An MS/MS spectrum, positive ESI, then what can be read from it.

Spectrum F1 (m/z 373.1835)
373.1833 100 (precursor) / 163.0393 1 (C9H7O3+) /
164.0426 1
Interpretation: Ion C16H30NaO8+, likely [M+Na]+ of C16H30O8; structure open. A better scan would help confirm this.
